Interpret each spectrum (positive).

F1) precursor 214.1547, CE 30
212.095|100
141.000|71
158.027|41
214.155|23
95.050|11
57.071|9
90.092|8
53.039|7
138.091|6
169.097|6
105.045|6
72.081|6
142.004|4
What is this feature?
Small ions: 95.050 C6H7O+, 90.092 C4H12NO+, 72.081 C4H10N+, 57.071 C4H9+, 53.039 C4H5+. The spectrum may be mixed. Elutes at 9.7 min.

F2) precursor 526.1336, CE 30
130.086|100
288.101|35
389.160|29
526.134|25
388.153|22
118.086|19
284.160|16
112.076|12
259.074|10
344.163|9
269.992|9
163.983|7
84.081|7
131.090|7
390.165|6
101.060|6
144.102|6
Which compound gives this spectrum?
Small ions: 118.086 C5H12NO2+, 84.081 C5H10N+. Elutes at 9.7 min.

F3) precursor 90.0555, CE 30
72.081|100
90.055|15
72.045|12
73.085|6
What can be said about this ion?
Ion C3H8NO2+, likely [M+H]+ of C3H7NO2; structure open. Some main peaks are unassigned, so the spectrum may be mixed. Elutes at 9.7 min.

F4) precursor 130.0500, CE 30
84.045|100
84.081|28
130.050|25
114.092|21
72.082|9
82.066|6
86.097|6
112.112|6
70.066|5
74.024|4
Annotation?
Ion C5H8NO3+, likely [M+H]+ of C5H7NO3; structure open. Elutes at 9.8 min.
Peaks: 74.024 C2H4NO2+ (C3H4O lost); 84.045 C4H6NO+ (CH2O2 lost); 130.050 precursor
Candidates, with the chance of each: Pyroglutamic acid, O=C1CCC(C(=O)O)N1 as [M+H]+: 0.08; 4-hydroxy-2,3-dihydro-1H-pyrrole-2-carboxylic acid, O=C(O)C1CC(O)=CN1 as [M+H]+: 0.08; 3,4-dihydro-2H-1,4-oxazine-3-carboxylic acid, O=C(O)C1COC=CN1 as [M+H]+: 0.05; glutamic acid, NC(CCC(=O)O)C(=O)O as [M+H-H2O]+: 0.05; none of these: 0.74

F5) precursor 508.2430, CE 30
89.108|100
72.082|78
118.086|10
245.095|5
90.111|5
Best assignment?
Small ions: 118.086 C5H12NO2+, 89.108 C4H13N2+, 72.082 C4H10N+. Tentative formulas, best first: C28H34N3O6+ 0.09. Elutes at 9.7 min.

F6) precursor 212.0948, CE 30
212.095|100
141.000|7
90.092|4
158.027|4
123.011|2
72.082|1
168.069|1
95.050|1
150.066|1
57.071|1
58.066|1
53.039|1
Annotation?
Tentative composition C7H18NO4S+. Elutes at 9.7 min.

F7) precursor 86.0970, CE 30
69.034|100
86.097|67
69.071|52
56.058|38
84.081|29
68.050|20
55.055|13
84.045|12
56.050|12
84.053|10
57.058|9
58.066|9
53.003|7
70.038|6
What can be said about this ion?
Tentative composition C5H12N+. The spectrum may be mixed. Elutes at 9.7 min.

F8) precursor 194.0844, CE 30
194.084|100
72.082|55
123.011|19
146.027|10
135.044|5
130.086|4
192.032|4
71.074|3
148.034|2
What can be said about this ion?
Tentative composition C7H16NO3S+. Elutes at 9.7 min.
Peaks: 72.082 C4H10N+ (C3H6O3S lost); 123.011 C3H7O3S+ (C4H9N lost); 130.086 C6H12NO2+ (CH4OS lost); 146.027 C5H8NO2S+ (C2H8O lost); 194.084 precursor

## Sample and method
Sample origin: Mus musculus gut microbiota
Mass spectrometer: Thermo Q Exactive Orbitrap
Material: culture medium of fecal microbiota
Method: HILIC positive mode
Treatment: 13C-cellulose
Dose: 4 g/L
Time: 24 h
Run details: matrix: Media
Data set: Analysis of metabolites in gut microbioal culture media and microbial cells
